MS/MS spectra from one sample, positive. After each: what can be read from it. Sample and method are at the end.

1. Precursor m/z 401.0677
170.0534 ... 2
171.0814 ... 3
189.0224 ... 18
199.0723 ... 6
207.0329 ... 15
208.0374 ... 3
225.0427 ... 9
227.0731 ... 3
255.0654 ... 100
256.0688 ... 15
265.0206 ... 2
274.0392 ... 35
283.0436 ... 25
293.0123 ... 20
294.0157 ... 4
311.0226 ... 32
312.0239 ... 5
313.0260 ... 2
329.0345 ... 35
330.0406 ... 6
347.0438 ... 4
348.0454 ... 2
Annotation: Reads as siloxane background ion. This scan alone may not settle the call. (p = 0.93). RT 4.0 min.

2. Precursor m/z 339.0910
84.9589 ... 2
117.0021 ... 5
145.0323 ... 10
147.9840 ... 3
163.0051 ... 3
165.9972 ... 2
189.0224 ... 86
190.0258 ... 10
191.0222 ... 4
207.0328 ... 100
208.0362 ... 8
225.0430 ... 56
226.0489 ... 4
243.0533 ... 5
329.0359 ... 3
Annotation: Reads as siloxane background ion. (p = 0.95). RT 4.0 min.

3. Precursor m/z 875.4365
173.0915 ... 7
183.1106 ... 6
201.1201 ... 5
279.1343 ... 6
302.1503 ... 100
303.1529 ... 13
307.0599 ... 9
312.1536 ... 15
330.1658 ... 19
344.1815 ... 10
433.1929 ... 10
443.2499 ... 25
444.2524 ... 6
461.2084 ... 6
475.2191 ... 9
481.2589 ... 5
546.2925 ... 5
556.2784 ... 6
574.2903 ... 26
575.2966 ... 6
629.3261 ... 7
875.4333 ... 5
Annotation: Tentative composition C41H63N8O11S+. (p = 0.53). RT 4.1 min.
Annotated peaks: 875.4333 C41H63N8O11S+ (precursor); 344.1815 C15H26N3O6+; 330.1658 C14H24N3O6+; 312.1536 C18H22N3S+; 173.0915 C7H13N2O3+

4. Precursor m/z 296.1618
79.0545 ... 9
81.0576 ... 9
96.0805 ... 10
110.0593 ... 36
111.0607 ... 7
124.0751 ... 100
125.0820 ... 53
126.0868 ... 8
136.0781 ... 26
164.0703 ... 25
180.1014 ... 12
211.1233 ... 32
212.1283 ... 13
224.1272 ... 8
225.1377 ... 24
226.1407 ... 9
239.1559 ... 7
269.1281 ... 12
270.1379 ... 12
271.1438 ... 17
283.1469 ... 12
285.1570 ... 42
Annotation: By mass alone: 125.0820 C5H9N4+, 96.0805 C6H10N+, 79.0545 C6H7+. RT 4.2 min.

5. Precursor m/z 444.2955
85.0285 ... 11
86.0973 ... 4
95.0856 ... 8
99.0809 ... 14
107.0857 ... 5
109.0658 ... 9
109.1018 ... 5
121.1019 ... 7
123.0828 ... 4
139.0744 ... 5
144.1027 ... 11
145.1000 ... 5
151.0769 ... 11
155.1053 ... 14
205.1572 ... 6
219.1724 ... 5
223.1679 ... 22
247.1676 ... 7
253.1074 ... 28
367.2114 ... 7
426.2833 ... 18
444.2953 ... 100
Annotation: Tentative composition C23H42NO7+. This scan alone may not settle the call. RT 4.2 min.

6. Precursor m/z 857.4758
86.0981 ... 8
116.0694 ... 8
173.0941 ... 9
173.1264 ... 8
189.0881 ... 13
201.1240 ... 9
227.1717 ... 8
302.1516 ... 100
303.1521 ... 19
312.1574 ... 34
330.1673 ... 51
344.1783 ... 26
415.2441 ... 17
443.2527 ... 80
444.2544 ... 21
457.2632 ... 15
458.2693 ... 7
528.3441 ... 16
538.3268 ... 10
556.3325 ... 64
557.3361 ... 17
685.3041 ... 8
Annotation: Tentative composition C42H65N8O11+. (p = 0.65). RT 4.2 min.
Annotated peaks: 538.3268 C31H44N3O5+; 344.1783 C10H26N5O8+; 330.1673 C15H20N7O2+; 312.1574 C15H18N7O+; 302.1516 C18H22O4+•; 201.1240 C9H17N2O3+; 189.0881 C8H9N6+

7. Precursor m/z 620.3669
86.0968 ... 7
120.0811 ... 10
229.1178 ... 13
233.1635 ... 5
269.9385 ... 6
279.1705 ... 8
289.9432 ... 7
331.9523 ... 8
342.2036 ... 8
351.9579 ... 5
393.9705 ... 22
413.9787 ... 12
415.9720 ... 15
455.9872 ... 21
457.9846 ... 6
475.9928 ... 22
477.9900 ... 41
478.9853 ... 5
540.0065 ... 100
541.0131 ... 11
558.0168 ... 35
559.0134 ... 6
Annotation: Tentative composition C31H50N5O8+. This scan alone may not settle the call. Much of the strong signal is not assigned to this ion. RT 4.3 min.

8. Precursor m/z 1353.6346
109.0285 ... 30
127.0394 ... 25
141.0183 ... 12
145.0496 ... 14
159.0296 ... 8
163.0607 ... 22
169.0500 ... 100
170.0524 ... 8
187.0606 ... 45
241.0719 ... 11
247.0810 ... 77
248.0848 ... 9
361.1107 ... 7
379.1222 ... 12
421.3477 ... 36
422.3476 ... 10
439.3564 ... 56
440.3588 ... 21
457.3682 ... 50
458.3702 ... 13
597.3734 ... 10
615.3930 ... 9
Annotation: C63H101O31+; most likely C63H100O31 as [M+H]+. No structure assigned. (p = 0.88). RT 4.4 min.
Ranked candidates for C63H100O31 [M+H]+: CC(=O)OCC1OC(OC2C(O)COC(OC3C(O)C(C)(C)CC4C5=CCC6C7(C)CCC(OC8OC(C(=O)O)C(O)C(O)C8OC8OC(CO)C(O)C(O)C8OC8OC(CO)C(O)C(O)C8O)C(C)(CO)C7CCC6(C)C5(C)CCC43C)C2O)C(O)C(O)C1OC(C)=O (in silico) (7%); CC(=O)OCC1OC(OC2C(O)COC(OC3C(O)C(C)(C)CC4C5=CCC6C7(C)CCC(OC8OC(C(=O)O)C(O)C(O)C8OC8OC(CO)C(O)C(O)C8OC8OC(CO)C(O)C(O)C8O)C(C)(CO)C7CCC6(C)C5(C)CCC43C)C2O)C(O)C(OC(C)=O)C1O (in silico) (5%); not listed (88%)
Annotated peaks: 457.3682 C30H49O3+; 439.3564 C30H47O2+; 421.3477 C30H45O+; 247.0810 C10H15O7+; 187.0606 C8H11O5+; 169.0500 C8H9O4+; 163.0607 C6H11O5+; 159.0296 C6H7O5+; 145.0496 C6H9O4+; 141.0183 C6H5O4+; 127.0394 C6H7O3+; 109.0285 C6H5O2+

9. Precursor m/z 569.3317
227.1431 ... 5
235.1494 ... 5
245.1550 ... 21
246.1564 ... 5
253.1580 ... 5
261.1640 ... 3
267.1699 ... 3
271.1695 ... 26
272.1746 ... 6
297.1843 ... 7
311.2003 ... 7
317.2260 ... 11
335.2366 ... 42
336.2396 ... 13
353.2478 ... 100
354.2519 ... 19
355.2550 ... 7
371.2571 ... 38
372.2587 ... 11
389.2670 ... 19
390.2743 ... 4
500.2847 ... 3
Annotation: C30H49O10+; most likely C30H48O10 as [M+H]+. No structure assigned. Much of the strong signal is not assigned to this ion. RT 4.5 min.

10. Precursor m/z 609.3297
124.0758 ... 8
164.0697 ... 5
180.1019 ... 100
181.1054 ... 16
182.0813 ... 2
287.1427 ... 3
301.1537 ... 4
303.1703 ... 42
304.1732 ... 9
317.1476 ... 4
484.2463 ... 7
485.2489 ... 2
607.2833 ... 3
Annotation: C33H45N4O7+; most likely C33H44N4O7 as [M+H]+. No structure assigned. (p = 0.87). RT 4.6 min.
Ranked candidates for C33H44N4O7 [M+H]+: CCC1=C(C)C(Cc2[nH]c(Cc3[nH]c(CC4NC(=O)C(C)=C4CCO)c(C)c3CCC(=O)O)c(CCC(=O)O)c2C)NC1=O (30%); CC=C1C(=O)NC(Cc2[nH]c(Cc3[nH]c(=CC4NC(=O)C(C)C4CC)c(=CO)c3CCC(=O)O)c(CCC(=O)O)c2C)C1C (4%); CCC1C(=O)NC(Cc2[nH]c(Cc3[nH]c(C=C4NC(=O)C(C)C4CC)c(C)c3CCC(=O)O)c(CCC(=O)O)c2C)C1=CO (4%); not listed (62%)
Annotated peaks: 303.1703 C17H23N2O3+; 180.1019 C10H14NO2+; 124.0758 C7H10NO+

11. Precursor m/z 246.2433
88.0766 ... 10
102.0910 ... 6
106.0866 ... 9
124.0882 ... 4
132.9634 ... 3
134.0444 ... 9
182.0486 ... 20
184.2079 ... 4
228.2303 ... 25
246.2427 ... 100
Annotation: Tentative composition C14H32NO2+. This scan alone may not settle the call. RT 4.6 min.

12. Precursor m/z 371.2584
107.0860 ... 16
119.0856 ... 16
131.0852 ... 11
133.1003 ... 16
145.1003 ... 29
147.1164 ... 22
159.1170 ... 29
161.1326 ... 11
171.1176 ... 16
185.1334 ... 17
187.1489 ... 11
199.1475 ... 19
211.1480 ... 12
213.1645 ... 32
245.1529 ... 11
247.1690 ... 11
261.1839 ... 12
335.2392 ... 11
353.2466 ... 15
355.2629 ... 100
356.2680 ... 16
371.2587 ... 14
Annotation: Composition C24H35O3+; not identified further. (p = 1.00). RT 4.6 min.
Annotated peaks: 371.2587 C24H35O3+ (precursor); 353.2466 C24H33O2+ (H2O lost); 247.1690 C16H23O2+ (C8H12O lost); 245.1529 C16H21O2+ (C8H14O lost); 213.1645 C16H21+ (C8H14O3 lost); 211.1480 C16H19+ (C8H16O3 lost); 199.1475 C15H19+ (C9H16O3 lost); 187.1489 C14H19+ (C10H16O3 lost); 185.1334 C14H17+ (C10H18O3 lost); 171.1176 C13H15+; 161.1326 C12H17+; 159.1170 C12H15+; 147.1164 C11H15+; 145.1003 C11H13+; 133.1003 C10H13+; 131.0852 C10H11+; 119.0856 C9H11+; 107.0860 C8H11+

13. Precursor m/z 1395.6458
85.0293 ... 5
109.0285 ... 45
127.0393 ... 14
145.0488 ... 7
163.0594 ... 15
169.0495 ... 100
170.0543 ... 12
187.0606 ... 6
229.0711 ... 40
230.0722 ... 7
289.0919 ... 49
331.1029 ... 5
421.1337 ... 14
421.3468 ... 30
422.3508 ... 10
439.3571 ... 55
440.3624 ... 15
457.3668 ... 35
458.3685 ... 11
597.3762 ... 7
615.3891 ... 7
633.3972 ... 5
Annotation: By mass alone: 169.0495 C8H9O4+, 127.0393 C6H7O3+, 109.0285 C6H5O2+. RT 4.7 min.

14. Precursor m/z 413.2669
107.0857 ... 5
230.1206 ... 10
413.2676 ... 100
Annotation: Tentative composition C24H38NaO4+. This scan alone may not settle the call. RT 4.8 min.

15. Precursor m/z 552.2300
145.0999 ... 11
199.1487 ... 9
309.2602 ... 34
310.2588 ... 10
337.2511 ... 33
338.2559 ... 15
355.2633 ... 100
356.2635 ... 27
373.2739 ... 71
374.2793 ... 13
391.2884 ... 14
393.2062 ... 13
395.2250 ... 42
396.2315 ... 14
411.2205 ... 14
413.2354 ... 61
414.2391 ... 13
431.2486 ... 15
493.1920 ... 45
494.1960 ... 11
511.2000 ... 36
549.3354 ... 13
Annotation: Unknown. RT 4.9 min.

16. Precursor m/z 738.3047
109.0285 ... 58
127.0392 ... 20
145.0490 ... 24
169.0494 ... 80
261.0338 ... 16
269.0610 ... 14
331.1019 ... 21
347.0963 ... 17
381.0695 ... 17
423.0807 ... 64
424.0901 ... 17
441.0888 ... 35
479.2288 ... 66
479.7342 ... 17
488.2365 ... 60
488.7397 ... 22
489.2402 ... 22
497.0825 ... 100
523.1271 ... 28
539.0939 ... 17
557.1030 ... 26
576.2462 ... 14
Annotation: By mass alone: 169.0494 C8H9O4+, 127.0392 C6H7O3+, 109.0285 C6H5O2+. RT 5.0 min.

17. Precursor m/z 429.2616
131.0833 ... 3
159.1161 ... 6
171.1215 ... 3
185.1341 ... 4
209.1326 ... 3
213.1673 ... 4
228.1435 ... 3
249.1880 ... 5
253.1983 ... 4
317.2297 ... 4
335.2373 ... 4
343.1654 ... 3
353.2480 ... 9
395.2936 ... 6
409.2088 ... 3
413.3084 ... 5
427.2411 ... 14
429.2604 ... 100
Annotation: Tentative composition C24H38NaO5+. RT 5.0 min.

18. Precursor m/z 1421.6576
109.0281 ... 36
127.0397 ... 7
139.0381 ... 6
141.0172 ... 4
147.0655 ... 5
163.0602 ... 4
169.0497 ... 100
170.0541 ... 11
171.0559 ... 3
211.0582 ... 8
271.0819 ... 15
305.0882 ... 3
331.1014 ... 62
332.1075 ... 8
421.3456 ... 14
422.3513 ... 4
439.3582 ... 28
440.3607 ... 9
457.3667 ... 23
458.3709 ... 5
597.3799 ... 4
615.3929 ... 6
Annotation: By mass alone: 169.0497 C8H9O4+, 109.0281 C6H5O2+. RT 5.0 min.

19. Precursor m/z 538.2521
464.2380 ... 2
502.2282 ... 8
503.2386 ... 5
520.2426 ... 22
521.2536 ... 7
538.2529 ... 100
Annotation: Tentative composition C30H34F2N3O4+. This scan alone may not settle the call. RT 5.1 min.

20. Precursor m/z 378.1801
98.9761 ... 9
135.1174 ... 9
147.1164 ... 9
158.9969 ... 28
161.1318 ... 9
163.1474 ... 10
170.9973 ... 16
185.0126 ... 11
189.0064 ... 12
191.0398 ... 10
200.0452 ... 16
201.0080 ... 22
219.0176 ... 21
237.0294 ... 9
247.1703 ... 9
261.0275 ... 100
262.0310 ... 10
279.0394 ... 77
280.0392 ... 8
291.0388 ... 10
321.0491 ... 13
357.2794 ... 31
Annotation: By mass alone: 147.1164 C11H15+. RT 5.1 min.

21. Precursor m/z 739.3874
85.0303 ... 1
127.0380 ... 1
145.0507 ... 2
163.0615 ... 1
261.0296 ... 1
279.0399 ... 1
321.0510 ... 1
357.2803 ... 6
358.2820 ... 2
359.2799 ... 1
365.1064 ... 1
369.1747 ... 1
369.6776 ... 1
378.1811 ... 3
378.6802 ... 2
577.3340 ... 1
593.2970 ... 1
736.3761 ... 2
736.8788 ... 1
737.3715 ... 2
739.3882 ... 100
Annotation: Tentative composition C36H60NaO14+. RT 5.1 min.

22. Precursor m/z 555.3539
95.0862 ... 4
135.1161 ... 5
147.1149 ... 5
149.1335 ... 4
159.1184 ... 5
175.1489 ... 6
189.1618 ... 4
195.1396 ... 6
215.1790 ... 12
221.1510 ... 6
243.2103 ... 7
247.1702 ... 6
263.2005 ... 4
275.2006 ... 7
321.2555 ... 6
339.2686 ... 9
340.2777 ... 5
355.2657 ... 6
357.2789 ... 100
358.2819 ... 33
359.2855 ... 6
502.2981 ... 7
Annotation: C30H51O9+; most likely C30H50O9 as [M+H]+. No structure assigned. This scan alone may not settle the call. (p = 0.85). RT 5.1 min.
Ranked candidates for C30H50O9 [M+H]+: CC(CCC(=O)O)C1CCC2C3CCC4CC(OC5OC(CO)C(O)C(O)C5O)CCC4(C)C3CC(O)C12C (20%); chenodeoxycholic acid-3-O-glucoside, CC(CCC(=O)O)C1CCC2C3C(O)CC4CC(OC5OC(CO)C(O)C(O)C5O)CCC4(C)C3CCC12C (13%); CC(CCC(=O)O)C1CCC2C3CC(OC4OC(CO)C(O)C(O)C4O)C4CC(O)CCC4(C)C3CCC12C (8%); not listed (59%)
Annotated peaks: 357.2789 C24H37O2+ (C6H14O7 lost); 275.2006 C18H27O2+; 263.2005 C17H27O2+; 247.1702 C16H23O2+; 243.2103 C18H27+; 215.1790 C16H23+; 175.1489 C13H19+; 149.1335 C11H17+; 135.1161 C10H15+; 95.0862 C7H11+

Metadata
Organism: Acinonyx jubatus
Instrument: maXis
Preparation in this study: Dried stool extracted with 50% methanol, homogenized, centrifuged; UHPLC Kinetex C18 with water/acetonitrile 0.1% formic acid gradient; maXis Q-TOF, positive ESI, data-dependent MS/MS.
Sample: health: healthy; material: feces
Project: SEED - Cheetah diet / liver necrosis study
